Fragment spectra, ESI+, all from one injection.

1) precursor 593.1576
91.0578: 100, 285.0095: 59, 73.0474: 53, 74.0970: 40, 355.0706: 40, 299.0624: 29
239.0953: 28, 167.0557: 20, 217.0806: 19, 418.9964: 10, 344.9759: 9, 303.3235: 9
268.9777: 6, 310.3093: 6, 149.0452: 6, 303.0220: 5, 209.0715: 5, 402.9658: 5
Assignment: Reads as siloxane background ion. tR 887 s.

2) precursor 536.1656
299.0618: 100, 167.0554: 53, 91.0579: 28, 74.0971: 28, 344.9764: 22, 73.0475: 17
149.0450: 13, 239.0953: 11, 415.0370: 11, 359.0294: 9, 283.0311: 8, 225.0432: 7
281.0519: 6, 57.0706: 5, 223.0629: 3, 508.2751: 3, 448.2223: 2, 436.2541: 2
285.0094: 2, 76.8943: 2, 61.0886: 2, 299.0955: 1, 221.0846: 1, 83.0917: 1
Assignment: Reads as siloxane background ion. tR 887 s.

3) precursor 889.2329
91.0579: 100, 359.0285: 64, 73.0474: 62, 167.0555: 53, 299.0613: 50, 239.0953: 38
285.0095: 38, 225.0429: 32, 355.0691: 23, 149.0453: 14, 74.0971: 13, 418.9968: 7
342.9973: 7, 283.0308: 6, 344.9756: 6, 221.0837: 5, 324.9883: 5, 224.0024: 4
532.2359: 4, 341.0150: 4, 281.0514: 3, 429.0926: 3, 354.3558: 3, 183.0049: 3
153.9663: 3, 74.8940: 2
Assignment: Reads as siloxane background ion. tR 887 s.

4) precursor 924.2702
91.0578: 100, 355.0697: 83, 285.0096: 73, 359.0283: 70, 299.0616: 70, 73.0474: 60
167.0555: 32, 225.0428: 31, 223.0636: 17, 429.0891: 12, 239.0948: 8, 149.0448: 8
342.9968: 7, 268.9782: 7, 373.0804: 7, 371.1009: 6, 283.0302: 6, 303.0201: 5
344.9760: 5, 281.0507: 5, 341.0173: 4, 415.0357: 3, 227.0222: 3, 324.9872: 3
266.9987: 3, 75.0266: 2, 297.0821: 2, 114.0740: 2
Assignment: Reads as siloxane background ion. tR 888 s.

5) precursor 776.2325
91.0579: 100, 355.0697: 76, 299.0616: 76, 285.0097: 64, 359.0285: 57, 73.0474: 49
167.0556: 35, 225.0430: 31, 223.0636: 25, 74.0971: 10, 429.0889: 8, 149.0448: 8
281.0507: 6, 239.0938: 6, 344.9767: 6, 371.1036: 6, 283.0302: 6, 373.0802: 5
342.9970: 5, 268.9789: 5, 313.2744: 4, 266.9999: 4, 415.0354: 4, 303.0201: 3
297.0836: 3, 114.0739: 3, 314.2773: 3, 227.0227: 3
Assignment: Reads as siloxane background ion. tR 888 s.

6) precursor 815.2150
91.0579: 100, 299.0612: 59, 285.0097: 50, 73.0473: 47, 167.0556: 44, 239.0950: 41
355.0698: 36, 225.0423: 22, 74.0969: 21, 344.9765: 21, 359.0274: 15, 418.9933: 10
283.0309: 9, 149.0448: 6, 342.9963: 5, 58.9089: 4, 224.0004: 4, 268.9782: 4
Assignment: Reads as siloxane background ion. tR 888 s.

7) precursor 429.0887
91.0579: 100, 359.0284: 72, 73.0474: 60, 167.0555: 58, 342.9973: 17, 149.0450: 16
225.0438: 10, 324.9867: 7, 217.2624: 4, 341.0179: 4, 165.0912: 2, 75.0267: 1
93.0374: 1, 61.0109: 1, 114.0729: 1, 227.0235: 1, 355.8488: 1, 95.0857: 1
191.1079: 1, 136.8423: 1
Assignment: Reads as siloxane background ion. tR 888 s.

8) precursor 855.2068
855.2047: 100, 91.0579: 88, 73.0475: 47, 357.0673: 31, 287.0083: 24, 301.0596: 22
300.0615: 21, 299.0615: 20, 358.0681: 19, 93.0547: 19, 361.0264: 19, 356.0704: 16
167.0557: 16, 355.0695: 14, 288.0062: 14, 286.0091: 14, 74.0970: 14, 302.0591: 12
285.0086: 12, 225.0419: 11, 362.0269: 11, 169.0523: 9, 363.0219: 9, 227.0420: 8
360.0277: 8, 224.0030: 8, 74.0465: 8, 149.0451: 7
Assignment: Small ions: 93.0547 C3H9O3+, 74.0970 C4H12N+. No formula scored well. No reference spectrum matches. tR 889 s.

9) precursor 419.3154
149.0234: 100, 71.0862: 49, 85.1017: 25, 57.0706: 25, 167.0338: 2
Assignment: Tentative formulas, best first: C26H43O4+, score 0.90. Top candidate: [M+H]+ of C26H42O4. Under C26H43O4+: fragments: 149.0234 C8H5O3+, 85.1017 C6H13+, 71.0862 C5H11+, 57.0706 C4H9+. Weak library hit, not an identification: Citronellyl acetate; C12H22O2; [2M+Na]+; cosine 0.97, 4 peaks. tR 889 s.

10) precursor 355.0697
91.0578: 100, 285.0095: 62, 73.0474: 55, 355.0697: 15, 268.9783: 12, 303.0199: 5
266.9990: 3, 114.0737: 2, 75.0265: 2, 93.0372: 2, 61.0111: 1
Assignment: Reads as siloxane background ion. tR 889 s.

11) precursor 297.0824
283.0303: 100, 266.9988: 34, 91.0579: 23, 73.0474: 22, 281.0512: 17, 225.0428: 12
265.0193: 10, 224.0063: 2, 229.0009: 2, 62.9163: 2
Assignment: Likely iron adduct ion: FeC10H25O4S+. tR 889 s.

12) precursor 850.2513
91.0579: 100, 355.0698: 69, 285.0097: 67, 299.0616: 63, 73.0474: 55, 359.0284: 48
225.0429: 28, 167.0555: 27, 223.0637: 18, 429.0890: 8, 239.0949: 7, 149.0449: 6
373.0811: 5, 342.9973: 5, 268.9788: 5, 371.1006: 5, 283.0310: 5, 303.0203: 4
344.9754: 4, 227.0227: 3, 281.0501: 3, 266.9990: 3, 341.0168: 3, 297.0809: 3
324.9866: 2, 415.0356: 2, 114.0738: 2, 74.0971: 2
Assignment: Reads as siloxane background ion. tR 890 s.

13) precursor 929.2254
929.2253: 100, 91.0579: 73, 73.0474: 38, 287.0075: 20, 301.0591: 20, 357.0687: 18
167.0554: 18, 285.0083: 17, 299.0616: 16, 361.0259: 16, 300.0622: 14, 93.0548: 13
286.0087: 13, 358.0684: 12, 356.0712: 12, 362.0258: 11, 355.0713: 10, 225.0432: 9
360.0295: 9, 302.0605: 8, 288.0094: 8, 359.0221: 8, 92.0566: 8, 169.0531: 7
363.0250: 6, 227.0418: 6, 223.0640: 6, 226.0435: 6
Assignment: Small ions: 93.0548 C3H9O3+. No formula scored well. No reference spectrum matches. tR 890 s.

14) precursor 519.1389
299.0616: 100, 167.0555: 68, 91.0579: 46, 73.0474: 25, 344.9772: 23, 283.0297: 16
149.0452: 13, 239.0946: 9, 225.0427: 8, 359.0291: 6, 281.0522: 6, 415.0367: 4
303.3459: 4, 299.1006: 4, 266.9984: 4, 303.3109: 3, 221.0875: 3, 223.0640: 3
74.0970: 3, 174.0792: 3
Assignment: Reads as siloxane background ion. tR 891 s.

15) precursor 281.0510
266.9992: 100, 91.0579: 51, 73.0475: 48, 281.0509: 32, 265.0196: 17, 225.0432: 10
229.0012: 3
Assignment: Reads as siloxane background ion. tR 892 s.

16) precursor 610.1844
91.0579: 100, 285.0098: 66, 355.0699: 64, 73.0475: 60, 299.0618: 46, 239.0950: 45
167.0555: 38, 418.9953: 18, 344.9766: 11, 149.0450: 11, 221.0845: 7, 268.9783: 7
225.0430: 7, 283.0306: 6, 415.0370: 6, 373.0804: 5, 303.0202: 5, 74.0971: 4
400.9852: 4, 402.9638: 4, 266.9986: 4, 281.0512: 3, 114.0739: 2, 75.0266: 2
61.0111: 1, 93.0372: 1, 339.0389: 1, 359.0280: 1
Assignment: Reads as siloxane background ion. tR 892 s.

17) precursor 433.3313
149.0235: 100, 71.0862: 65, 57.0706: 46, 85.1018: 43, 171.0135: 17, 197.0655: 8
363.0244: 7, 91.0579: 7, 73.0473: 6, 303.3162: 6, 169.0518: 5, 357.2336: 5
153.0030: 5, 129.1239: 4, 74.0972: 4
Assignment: C27H45O4+; most likely C27H44O4 as [M+H]+. No structure assigned. Class: Benzene and substituted derivatives. tR 892 s.
Chance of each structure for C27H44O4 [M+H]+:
CC(C)CCCCCCCOC(=O)c1ccccc1C(=O)OCCCCCCC(C)C (0.14)
2-O-decyl 1-O-nonyl benzene-1,2-dicarboxylate, CCCCCCCCCCOC(=O)c1ccccc1C(=O)OCCCCCCCCC (0.09)
other (0.77)
Peak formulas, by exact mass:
57.0706 C4H9+
71.0862 C5H11+
85.1018 C6H13+
149.0235 C8H5O3+

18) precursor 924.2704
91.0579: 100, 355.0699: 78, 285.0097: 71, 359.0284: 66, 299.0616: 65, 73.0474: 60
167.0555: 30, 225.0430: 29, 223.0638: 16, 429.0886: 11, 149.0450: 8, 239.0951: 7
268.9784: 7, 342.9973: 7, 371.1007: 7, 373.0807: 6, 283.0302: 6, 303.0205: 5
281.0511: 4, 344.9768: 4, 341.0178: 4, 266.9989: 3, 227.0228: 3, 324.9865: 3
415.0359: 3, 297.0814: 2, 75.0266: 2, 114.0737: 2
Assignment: Reads as siloxane background ion. tR 893 s.

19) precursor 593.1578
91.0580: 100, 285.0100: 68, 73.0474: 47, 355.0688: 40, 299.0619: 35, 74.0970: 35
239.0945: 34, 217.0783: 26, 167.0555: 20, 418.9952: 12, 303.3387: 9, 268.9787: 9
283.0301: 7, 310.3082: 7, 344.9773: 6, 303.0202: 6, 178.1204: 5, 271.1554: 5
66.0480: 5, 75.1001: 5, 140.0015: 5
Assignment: Reads as siloxane background ion. tR 893 s.

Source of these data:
Acquired on: Q Exactive HF
Method: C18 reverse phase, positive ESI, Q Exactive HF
Run type: blank
Study: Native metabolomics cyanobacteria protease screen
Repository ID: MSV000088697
